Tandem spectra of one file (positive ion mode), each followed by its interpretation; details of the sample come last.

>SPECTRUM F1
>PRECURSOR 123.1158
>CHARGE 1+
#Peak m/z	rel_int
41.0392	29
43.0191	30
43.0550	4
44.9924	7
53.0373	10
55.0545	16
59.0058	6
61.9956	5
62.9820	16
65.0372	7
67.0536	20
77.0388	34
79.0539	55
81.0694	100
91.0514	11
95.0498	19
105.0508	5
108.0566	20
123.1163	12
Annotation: Best ion formula, uncertain: C9H15+.
Assigned peaks: m/z 123.1163 C9H15+ (precursor) | m/z 81.0694 C6H9+ (C3H6 lost) | m/z 79.0539 C6H7+ (C3H8 lost) | m/z 67.0536 C5H7+ (C4H8 lost) | m/z 55.0545 C4H7+ (C5H8 lost) | m/z 53.0373 C4H5+ (C5H10 lost) | m/z 43.0550 C3H7+ (C6H8 lost) | m/z 41.0392 C3H5+ (C6H10 lost)

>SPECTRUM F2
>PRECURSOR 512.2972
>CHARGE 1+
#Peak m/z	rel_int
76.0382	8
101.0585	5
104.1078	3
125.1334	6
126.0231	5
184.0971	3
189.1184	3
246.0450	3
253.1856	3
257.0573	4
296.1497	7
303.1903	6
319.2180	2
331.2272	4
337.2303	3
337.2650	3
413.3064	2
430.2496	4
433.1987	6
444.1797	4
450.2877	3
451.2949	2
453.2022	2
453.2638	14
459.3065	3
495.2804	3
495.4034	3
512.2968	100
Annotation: Small ions: 125.1334 C9H17+, 104.1078 C5H14NO+, 76.0382 C2H6NO2+. Often a marker: 104.1078 (choline); isomers are possible.

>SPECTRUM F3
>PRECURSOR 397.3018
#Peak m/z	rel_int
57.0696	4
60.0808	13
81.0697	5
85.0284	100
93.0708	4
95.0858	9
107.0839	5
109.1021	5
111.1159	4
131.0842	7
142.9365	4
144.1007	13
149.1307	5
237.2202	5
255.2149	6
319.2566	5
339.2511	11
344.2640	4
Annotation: Small ions: 95.0858 C7H11+, 85.0284 C4H5O2+, 81.0697 C6H9+, 60.0808 C3H10N+. Often a marker: 85.0284 (the acylcarnitine marker); isomers are possible.

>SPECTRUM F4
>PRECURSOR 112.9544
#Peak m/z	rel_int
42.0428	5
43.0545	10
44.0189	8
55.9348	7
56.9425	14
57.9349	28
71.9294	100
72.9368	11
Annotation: Reads as inorganic or metal-containing ion.

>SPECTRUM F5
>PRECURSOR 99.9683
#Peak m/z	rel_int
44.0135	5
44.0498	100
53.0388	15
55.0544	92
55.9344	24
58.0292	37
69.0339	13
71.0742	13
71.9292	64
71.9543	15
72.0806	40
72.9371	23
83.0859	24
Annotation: Unknown.

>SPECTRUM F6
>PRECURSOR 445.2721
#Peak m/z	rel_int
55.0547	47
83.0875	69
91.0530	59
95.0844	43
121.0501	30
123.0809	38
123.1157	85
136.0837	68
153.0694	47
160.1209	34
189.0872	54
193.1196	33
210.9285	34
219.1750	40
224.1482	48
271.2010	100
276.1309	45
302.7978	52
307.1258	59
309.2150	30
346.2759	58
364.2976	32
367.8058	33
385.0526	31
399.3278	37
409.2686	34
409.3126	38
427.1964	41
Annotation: Small ions: 123.0809 C8H11O+, 55.0547 C4H7+.

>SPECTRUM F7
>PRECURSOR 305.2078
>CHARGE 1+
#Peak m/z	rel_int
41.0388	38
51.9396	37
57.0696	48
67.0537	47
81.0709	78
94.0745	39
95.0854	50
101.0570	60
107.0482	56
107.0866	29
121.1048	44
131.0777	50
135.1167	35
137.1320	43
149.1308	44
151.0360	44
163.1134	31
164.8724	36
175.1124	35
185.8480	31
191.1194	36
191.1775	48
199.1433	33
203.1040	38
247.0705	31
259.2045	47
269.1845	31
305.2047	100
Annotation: Neutral losses: 2 H2O to 269.1845. Small ions: 137.1320 C10H17+, 135.1167 C10H15+, 107.0866 C8H11+, 95.0854 C7H11+, 81.0709 C6H9+, 67.0537 C5H7+, 57.0696 C4H9+, 41.0388 C3H5+.

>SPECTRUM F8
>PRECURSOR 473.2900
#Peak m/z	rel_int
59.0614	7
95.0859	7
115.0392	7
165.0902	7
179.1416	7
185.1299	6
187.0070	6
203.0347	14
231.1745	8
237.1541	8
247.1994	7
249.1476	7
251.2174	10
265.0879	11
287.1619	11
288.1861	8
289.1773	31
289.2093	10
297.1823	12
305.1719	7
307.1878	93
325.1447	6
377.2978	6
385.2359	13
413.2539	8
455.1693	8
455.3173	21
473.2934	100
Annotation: Small ions: 115.0392 C5H7O3+, 95.0859 C7H11+, 59.0614 C2H7N2+.

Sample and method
Sample origin: Homo sapiens
Acquired on: 6545 Q-TOF LC/MS
Study: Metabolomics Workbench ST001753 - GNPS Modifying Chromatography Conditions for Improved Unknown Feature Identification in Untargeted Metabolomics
